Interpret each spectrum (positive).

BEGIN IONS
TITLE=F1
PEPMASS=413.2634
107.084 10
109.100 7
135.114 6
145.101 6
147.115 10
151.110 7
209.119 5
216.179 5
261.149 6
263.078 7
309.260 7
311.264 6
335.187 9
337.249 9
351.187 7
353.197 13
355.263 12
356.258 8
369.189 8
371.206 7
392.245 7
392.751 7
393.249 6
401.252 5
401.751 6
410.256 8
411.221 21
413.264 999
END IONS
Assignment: Ion formula probably C24H38NaO4+. A better scan would help confirm this. tR 5.6 min.

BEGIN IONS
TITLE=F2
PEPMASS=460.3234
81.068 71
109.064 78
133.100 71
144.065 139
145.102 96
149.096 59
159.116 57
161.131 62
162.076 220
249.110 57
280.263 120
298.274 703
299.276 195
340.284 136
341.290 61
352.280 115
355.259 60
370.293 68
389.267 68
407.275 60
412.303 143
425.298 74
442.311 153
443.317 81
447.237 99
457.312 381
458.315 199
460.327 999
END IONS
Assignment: Neutral losses: H2O to 442.311, C6H10O5 to 298.274, C6H12O6 to 280.263. tR 5.7 min.

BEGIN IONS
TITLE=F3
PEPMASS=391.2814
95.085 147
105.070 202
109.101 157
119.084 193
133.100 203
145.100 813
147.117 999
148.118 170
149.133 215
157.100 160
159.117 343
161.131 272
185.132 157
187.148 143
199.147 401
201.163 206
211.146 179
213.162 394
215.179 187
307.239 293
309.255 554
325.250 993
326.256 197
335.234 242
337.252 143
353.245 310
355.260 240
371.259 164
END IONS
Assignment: Composition C24H39O4+; not identified further. A better scan would help confirm this. tR 5.7 min.

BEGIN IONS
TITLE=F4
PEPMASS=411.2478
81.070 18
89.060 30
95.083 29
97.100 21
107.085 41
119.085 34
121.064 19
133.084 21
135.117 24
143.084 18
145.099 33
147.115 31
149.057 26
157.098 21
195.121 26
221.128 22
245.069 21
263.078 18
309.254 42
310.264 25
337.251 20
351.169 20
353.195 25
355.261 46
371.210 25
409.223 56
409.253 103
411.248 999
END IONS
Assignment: Neutral losses: C2H2O3 to 337.251. Fragments with one fitting formula: 97.100 C7H13+, 89.060 C4H9O2+. Often a marker: 89.060 (polyethylene glycol unit); isomers are possible. tR 5.7 min.

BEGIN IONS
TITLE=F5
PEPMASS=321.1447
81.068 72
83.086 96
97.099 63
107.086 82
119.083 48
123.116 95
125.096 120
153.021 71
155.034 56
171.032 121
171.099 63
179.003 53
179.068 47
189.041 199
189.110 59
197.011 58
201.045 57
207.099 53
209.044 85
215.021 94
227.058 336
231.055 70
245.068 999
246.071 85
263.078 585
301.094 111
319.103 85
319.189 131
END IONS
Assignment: Ranked ion formulas (unconfirmed): C16H21N2O5+ (score 0.16, explains 69%). Fragments with one fitting formula: 83.086 C6H11+. tR 5.8 min.

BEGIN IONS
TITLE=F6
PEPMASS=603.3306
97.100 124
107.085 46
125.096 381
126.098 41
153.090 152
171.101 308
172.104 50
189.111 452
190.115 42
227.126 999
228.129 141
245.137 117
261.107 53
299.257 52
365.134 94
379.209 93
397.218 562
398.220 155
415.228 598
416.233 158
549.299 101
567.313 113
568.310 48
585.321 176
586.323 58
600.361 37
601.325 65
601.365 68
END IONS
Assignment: Ranked ion formulas (unconfirmed): C32H47N2O9+ (score 0.52, explains 88%). If right, neutral C32H46N2O9, [M+H]+. Neutral losses: H2O to 585.321, 2 H2O to 567.313, 3 H2O to 549.299. Fragments with one fitting formula: 97.100 C7H13+. tR 5.8 min.

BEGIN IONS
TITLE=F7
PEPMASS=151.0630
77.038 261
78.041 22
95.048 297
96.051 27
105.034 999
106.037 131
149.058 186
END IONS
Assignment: Likely formula C6H6N4O ([M+H]+, ion C6H7N4O+). A better scan would help confirm this. tR 6.0 min.

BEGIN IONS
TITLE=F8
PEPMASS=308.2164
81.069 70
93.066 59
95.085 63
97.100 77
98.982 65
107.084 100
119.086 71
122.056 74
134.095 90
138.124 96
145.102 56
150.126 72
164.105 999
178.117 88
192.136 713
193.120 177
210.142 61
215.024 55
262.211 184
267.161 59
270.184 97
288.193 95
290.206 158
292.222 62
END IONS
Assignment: Neutral losses: H2O to 290.206, CH2O2 to 262.211. tR 6.3 min.

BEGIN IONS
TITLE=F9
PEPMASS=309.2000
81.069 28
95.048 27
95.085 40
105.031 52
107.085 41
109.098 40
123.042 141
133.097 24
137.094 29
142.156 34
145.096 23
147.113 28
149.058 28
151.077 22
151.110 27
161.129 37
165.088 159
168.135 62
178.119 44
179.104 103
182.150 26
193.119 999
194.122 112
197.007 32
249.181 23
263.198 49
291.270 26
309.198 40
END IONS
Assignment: Ranked ion formulas (unconfirmed): C13H29N2O6+ (score 0.11, explains 79%). tR 6.4 min.

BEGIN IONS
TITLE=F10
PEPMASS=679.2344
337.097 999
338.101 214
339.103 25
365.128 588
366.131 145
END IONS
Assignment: Ranked ion formulas (unconfirmed): C43H35O8+ (score 0.12, explains 100%). tR 6.5 min.

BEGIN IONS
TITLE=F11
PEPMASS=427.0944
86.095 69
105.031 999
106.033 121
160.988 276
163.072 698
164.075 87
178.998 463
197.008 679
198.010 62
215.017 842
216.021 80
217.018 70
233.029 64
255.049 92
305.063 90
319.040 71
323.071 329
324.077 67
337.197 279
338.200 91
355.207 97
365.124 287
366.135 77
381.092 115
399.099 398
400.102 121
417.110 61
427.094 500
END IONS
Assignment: Ranked ion formulas (unconfirmed): C16H19N4O8S+ (score 0.20, explains 83%). Neutral losses: CO to 399.099, CH2O2 to 381.092. tR 6.7 min.

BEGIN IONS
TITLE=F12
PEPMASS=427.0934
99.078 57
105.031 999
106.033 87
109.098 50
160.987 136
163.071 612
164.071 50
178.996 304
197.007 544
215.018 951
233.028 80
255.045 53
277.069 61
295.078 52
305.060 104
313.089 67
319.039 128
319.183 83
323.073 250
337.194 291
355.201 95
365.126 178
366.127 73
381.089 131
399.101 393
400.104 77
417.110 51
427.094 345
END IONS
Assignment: Ranked ion formulas (unconfirmed): C16H19N4O8S+ (score 0.18, explains 78%). Neutral losses: CO to 399.101, CH2O2 to 381.089. tR 6.8 min.

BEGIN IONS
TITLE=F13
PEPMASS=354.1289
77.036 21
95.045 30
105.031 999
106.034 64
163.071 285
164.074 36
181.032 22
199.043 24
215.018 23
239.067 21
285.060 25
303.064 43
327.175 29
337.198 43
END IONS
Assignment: Ion formula probably C18H21NNaO5+. This ion alone may not settle the call. tR 6.8 min.

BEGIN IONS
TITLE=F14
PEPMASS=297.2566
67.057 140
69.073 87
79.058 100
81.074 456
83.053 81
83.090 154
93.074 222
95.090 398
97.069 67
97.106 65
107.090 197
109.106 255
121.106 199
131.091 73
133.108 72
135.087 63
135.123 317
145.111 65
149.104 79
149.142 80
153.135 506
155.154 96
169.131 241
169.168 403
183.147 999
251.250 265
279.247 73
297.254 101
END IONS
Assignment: Neutral losses: CH2O2 to 251.250. Fragments with one fitting formula: 155.154 C9H19N2+. tR 7.0 min.

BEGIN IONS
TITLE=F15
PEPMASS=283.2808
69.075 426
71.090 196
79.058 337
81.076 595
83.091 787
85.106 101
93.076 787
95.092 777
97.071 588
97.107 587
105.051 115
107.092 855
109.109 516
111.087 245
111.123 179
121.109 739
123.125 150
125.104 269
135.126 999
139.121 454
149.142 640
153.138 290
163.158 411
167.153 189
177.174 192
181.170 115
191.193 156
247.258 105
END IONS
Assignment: Neutral losses: 2 H2O to 247.258. tR 7.1 min.

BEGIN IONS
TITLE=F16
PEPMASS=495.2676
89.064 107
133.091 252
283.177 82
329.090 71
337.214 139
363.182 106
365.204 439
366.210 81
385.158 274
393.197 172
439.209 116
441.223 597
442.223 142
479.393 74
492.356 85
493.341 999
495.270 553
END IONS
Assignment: Ion formula probably C30H40O4P+. A better scan would help confirm this. tR 8.1 min.

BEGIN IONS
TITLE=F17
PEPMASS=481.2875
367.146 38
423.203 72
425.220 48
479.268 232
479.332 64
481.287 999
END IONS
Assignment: Ion formula probably C32H37N2O2+. A better scan would help confirm this. tR 8.2 min.

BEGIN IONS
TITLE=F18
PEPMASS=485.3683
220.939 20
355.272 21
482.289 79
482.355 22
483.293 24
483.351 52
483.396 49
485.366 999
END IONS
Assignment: Ion formula probably C29H50NaO4+. This ion alone may not settle the call. tR 8.3 min.

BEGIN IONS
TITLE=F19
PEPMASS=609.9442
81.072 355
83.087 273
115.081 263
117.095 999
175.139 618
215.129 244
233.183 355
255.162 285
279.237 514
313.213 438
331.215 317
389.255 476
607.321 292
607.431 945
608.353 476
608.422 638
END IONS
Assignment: Fragments with one fitting formula: 83.087 C6H11+, 81.072 C6H9+. tR 8.3 min.

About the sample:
Organism: Homo sapiens
Mass spectrometer: impact
Preparation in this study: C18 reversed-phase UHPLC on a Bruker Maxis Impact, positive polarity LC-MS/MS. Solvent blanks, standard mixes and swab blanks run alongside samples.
Material: Urine
Method: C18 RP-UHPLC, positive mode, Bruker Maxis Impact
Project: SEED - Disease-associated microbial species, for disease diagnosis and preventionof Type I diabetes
